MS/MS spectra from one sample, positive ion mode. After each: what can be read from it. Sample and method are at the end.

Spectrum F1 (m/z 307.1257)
56.050:32 70.065:60 [C4H8N+] 84.045:36 84.081:138 [C5H10N+] 86.097:55 [C5H12N+]
104.053:32 122.071:84 129.102:49 [C6H13N2O+] 130.087:57 [C6H12NO2+] 134.033:40
144.048:51 164.082:156 176.043:999 219.111:82 [C10H16N2NaO2+] 279.132:31
307.126:300 [C13H20N2NaO5+ precursor]
Best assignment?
Ion formula probably C13H20N2NaO5+. This ion alone may not settle the call. Retention 0.5 min.

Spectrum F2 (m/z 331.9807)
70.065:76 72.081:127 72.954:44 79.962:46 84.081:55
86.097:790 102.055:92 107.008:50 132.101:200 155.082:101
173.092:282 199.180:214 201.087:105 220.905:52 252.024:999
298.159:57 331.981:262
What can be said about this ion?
Losses from the precursor: SO3 to 252.024. Fragments with one fitting formula: 102.055 C4H8NO2+, 86.097 C5H12N+, 84.081 C5H10N+, 72.081 C4H10N+, 70.065 C4H8N+. No confident formula. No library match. Retention 1.0 min.

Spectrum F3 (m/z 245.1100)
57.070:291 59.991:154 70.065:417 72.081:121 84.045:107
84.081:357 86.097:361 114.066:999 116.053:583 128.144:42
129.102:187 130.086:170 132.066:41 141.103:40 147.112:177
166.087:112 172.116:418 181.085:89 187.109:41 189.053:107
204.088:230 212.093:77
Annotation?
Fragments with one fitting formula: 147.112 C6H15N2O2+, 86.097 C5H12N+, 84.081 C5H10N+, 72.081 C4H10N+, 70.065 C4H8N+, 57.070 C4H9+. No confident formula. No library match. Retention 0.6 min.

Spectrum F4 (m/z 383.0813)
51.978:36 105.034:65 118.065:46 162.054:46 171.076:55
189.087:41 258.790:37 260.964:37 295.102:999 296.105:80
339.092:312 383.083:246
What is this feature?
Losses from the precursor: CO2 to 339.092. Fragments with one fitting formula: 171.076 C7H11N2O3+. No confident formula. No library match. Retention 1.5 min.

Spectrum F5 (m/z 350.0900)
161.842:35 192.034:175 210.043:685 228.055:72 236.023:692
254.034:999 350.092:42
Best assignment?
Formula candidates: C13H20NO8S+ 0.54; C16H17ClN3O4+ 0.10. If C13H20NO8S+: peaks explained: 254.034 C7H12NO7S+, 236.023 C7H10NO6S+, 210.043 C6H12NO5S+, 192.034 C6H10NO4S+. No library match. Retention 1.5 min.

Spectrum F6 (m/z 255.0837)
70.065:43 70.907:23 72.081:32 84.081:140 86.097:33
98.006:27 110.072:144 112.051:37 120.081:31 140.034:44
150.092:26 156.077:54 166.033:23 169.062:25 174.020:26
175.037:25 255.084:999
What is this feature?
Fragments with one fitting formula: 120.081 C8H10N+, 84.081 C5H10N+, 70.065 C4H8N+. No confident formula. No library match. Retention 0.7 min.

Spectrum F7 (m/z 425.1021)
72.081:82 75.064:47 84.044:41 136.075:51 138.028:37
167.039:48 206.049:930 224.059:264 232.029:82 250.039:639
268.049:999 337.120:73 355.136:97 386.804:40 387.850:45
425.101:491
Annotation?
Fragments with one fitting formula: 72.081 C4H10N+. No confident formula. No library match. Retention 2.1 min.

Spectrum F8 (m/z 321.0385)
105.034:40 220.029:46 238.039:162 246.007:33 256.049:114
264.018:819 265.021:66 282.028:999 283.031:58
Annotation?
Formula candidates: C13H10ClN4O4+ 0.16. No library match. Retention 1.6 min.

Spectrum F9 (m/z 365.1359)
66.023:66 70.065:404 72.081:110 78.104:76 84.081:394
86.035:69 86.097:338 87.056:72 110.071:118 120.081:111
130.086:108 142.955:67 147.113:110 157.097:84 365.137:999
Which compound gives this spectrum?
Fragments with one fitting formula: 147.113 C6H15N2O2+, 120.081 C8H10N+, 110.071 C5H8N3+, 87.056 C3H7N2O+, 86.097 C5H12N+, 84.081 C5H10N+, 72.081 C4H10N+, 70.065 C4H8N+. No confident formula. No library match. Retention 0.6 min.

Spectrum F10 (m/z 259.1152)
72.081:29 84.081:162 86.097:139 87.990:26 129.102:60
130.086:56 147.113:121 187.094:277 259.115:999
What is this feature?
Fragments with one fitting formula: 130.086 C6H12NO2+, 86.097 C5H12N+, 84.081 C5H10N+, 72.081 C4H10N+. No confident formula. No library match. Retention 2.0 min.

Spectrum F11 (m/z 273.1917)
70.066:315 [C4H8N+] 72.081:228 [C4H10N+] 84.045:62 [C4H6NO+] 84.081:226 [C5H10N+] 86.096:704 [C5H12N+]
115.087:175 [C5H11N2O+] 116.071:215 [C5H10NO2+] 129.102:66 [C6H13N2O+] 130.050:66 [C5H8NO3+] 130.087:67 [C6H12NO2+]
153.066:183 157.134:199 [C8H17N2O+] 158.093:58 [C6H12N3O2+] 159.027:58 171.076:282 [C7H11N2O3+]
175.119:139 [C6H15N4O2+] 185.128:181 [C9H17N2O2+] 186.113:271 [C9H16NO3+] 203.150:145 [C8H19N4O2+] 210.137:50
227.102:68 273.192:999 [C12H25N4O3+ precursor]
Which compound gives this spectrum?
Ion C12H25N4O3+, likely [M+H]+ of C12H24N4O3; structure open. Likely class: Carboxylic acids and derivatives. Retention 0.6 min.
Candidates for C12H24N4O3 [M+H]+, with the chance of each: 0.06 CCCC(=O)NC(CCCNC(=N)N(C)C)C(=O)O (in silico); 0.05 CCCC(=O)NC(CCCNC(=NC)NC)C(=O)O; 0.89 none of these

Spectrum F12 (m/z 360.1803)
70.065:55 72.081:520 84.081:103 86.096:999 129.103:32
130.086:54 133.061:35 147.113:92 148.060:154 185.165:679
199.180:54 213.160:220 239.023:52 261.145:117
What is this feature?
Fragments with one fitting formula: 147.113 C6H15N2O2+, 86.096 C5H12N+, 84.081 C5H10N+, 72.081 C4H10N+, 70.065 C4H8N+. No confident formula. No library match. Retention 0.7 min.

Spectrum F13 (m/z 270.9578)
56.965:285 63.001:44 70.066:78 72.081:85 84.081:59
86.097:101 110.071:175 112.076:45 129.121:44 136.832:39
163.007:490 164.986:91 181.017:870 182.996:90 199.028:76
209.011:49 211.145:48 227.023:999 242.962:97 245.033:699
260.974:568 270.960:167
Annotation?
Fragments with one fitting formula: 70.066 C4H8N+. No confident formula. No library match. Retention 0.7 min.

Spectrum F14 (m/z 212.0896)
69.070:172 [C5H9+] 70.065:365 [C4H8N+] 72.081:561 [C4H10N+] 84.045:113 [C4H6NO+] 84.081:783 [C5H10N+]
86.097:963 [C5H12N+] 110.072:243 113.964:80 120.081:609 [C8H10N+] 124.087:131
126.055:188 [C6H8NO2+] 126.091:357 [C7H12NO+] 129.102:189 130.086:129 [C6H12NO2+] 136.076:204 [C8H10NO+]
137.058:219 [C6H10NaO2+] 166.086:191 185.165:146 188.925:226 193.930:332
194.080:231 [C8H13NNaO3+] 212.090:999 [C8H15NNaO4+ precursor]
What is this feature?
Ion formula probably C8H15NNaO4+. The call may need more than this one scan. Retention 0.5 min.

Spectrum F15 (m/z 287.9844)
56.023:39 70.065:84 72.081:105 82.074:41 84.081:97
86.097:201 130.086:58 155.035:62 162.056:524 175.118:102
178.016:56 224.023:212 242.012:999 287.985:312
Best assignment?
Fragments with one fitting formula: 86.097 C5H12N+, 84.081 C5H10N+, 72.081 C4H10N+, 70.065 C4H8N+. No confident formula. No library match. Retention 1.2 min.

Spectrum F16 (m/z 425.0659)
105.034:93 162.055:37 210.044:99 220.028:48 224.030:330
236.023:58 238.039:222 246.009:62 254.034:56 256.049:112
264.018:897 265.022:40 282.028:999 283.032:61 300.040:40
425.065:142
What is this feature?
Formula candidates: C17H17N2O9S+ 0.18. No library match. Retention 1.6 min.

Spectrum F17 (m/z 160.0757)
70.066:9 72.081:11 72.937:6 85.029:12 101.060:14
105.070:11 [C8H9+] 113.964:19 114.128:109 115.054:48 [C9H7+] 117.057:20 [C8H7N+•]
120.081:6 131.049:5 [C9H7O+] 131.974:15 132.081:110 [C9H10N+] 132.969:13
133.065:17 [C9H9O+] 133.085:7 142.065:26 [C10H8N+] 143.072:6 150.980:8
160.076:999 [C10H10NO+ precursor]
Best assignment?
Ion C10H10NO+, likely [M+H]+ of C10H9NO; structure open. Retention 0.5 min.

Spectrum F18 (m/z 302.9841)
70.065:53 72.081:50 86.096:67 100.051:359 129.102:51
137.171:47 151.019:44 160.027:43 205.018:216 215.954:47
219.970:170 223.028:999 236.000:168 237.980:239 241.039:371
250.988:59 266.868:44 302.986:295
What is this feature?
Losses from the precursor: SO3 to 223.028. Fragments with one fitting formula: 100.051 C3H6N3O+, 86.096 C5H12N+, 72.081 C4H10N+, 70.065 C4H8N+. No confident formula. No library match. Retention 1.8 min.

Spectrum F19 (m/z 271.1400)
70.065:428 [C4H8N+] 72.081:80 [C4H10N+] 81.045:56 [C4H5N2+] 84.081:219 [C5H10N+] 86.097:62 [C5H12N+]
110.071:194 [C5H8N3+] 114.066:112 [C4H8N3O+] 116.071:143 [C5H10NO2+] 121.065:57 [C8H9O+] 122.071:254 [C6H8N3+]
136.062:87 137.065:53 139.050:999 [C6H7N2O2+] 140.034:214 [C6H6NO3+] 156.077:56 [C6H10N3O2+]
158.081:78 [C7H12NO3+] 166.098:437 [C8H12N3O+] 173.093:54 [C7H13N2O3+] 175.119:121 [C6H15N4O2+] 229.130:187 [C9H17N4O3+]
253.131:71 [C11H17N4O3+] 271.142:582 [C11H19N4O4+ precursor]
Best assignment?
Ion C11H19N4O4+, likely [M+H]+ of C11H18N4O4; structure open. Retention 0.4 min.
Candidates for C11H18N4O4 [M+H]+, with the chance of each: 0.19 CC(=O)NC(CCCN=C1NC(=O)C(C)N1)C(=O)O (in silico); 0.81 none of these

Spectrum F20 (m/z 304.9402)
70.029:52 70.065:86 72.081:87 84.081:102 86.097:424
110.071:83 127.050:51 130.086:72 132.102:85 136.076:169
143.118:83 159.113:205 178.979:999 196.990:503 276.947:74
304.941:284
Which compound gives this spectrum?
Fragments with one fitting formula: 86.097 C5H12N+, 84.081 C5H10N+, 72.081 C4H10N+, 70.065 C4H8N+, 70.029 C3H4NO+. No confident formula. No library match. Retention 0.7 min.

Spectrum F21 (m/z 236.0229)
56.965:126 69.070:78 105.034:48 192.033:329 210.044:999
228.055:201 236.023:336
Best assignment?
Reads as calcium adduct ion (CaC9H10NO4+). Retention 1.5 min.

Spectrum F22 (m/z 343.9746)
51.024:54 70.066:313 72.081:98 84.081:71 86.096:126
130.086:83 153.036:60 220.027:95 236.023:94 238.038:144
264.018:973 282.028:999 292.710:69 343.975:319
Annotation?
Losses from the precursor: SO3 to 264.018. Fragments with one fitting formula: 130.086 C6H12NO2+, 86.096 C5H12N+, 84.081 C5H10N+, 72.081 C4H10N+, 70.066 C4H8N+. No confident formula. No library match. Retention 0.9 min.

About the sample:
Sample origin: Mus musculus
Instrument: Q Exactive
Study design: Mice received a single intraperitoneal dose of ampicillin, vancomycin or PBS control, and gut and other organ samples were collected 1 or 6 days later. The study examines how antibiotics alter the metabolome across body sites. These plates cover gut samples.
Extract: methanol-water (1:1)
Method: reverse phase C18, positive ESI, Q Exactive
Title: ABX 3D Mouse Plates 1-16
Tags: 3DMouse
Repository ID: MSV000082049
